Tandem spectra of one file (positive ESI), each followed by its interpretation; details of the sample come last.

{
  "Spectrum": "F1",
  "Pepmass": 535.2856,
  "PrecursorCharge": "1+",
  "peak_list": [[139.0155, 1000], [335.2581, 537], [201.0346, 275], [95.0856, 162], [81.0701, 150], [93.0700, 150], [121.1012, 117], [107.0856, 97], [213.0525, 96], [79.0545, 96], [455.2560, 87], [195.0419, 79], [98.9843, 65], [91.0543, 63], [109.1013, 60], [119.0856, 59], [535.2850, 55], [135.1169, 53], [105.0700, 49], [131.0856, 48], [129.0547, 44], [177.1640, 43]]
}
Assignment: Ranked ion formulas (unconfirmed): C26H48O7PS+ (100% of fragment height). By mass alone: 95.0856 C7H11+, 93.0700 C7H9+, 81.0701 C6H9+. Observed at 586 s.

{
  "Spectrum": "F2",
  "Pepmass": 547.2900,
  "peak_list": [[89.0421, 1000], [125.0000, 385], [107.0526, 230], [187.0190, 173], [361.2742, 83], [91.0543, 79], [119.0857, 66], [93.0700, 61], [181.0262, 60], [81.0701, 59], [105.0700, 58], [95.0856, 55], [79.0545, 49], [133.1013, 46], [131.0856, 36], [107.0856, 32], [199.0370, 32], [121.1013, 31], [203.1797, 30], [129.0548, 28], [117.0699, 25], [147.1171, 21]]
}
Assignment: By mass alone: 119.0857 C9H11+, 93.0700 C7H9+, 91.0543 C7H7+. Observed at 601 s.

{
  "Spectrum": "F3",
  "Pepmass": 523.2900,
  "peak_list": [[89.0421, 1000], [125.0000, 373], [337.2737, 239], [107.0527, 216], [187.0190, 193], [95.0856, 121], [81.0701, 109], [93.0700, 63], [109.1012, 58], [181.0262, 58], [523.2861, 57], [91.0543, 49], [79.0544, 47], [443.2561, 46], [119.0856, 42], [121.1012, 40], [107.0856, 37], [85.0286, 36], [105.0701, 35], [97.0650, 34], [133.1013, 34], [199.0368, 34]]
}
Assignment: By mass alone: 95.0856 C7H11+, 93.0700 C7H9+, 81.0701 C6H9+. Observed at 604 s.

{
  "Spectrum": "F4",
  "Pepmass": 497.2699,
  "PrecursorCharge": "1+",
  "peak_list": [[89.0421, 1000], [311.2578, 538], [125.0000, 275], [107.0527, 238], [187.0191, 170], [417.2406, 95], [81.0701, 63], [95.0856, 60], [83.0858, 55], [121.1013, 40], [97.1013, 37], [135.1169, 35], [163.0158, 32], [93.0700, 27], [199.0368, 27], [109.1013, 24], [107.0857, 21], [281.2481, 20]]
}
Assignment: Ranked ion formulas (unconfirmed): C28H42NaO4S+ (100% of fragment height). By mass alone: 95.0856 C7H11+, 83.0858 C6H11+, 81.0701 C6H9+. Observed at 594 s.

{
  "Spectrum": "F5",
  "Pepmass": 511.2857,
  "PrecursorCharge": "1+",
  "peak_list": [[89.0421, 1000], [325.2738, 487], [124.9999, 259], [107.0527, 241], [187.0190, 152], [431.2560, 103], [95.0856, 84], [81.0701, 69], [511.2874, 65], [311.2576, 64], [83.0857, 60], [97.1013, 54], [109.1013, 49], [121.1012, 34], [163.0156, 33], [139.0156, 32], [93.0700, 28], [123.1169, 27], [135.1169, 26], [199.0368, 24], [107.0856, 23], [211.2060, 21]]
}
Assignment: Ranked ion formulas (unconfirmed): C24H48O7PS+ (100% of fragment height). By mass alone: 95.0856 C7H11+, 83.0857 C6H11+, 81.0701 C6H9+. Observed at 607 s.

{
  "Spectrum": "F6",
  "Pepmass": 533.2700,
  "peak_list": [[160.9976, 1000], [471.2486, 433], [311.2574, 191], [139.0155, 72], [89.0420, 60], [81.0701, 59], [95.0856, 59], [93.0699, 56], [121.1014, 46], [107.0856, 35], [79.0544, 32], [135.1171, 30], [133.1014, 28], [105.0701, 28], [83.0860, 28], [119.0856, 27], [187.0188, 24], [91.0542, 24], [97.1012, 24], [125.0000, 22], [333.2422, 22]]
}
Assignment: By mass alone: 95.0856 C7H11+, 93.0699 C7H9+, 81.0701 C6H9+. Observed at 586 s.

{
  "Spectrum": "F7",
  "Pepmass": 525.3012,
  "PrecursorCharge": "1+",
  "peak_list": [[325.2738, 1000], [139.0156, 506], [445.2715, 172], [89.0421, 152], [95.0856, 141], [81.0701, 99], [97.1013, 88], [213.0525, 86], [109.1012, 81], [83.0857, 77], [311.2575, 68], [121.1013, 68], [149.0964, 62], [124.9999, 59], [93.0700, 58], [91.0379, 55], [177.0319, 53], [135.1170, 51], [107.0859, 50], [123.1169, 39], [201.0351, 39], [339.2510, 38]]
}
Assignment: By mass alone: 97.1013 C7H13+, 95.0856 C7H11+, 81.0701 C6H9+. Observed at 607 s.

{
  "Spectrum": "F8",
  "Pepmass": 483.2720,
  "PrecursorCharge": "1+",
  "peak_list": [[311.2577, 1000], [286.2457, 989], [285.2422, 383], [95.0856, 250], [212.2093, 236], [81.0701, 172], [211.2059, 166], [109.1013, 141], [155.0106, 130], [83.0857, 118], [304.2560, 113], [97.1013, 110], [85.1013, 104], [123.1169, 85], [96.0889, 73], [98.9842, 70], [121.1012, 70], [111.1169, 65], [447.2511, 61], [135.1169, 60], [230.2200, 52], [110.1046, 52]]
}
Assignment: A weak lead: LPG 16:1, C22H43O9P, [M+H]+. Observed at 603 s.

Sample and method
Sample origin: Pseudo-nitzschia delicatissima
MS platform: Q-Exactive
Study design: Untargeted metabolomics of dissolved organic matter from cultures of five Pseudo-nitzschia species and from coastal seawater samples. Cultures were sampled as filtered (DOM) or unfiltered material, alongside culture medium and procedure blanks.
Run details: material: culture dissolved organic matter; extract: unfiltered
Title: Pseudonitzschia Metabolomes
Tags: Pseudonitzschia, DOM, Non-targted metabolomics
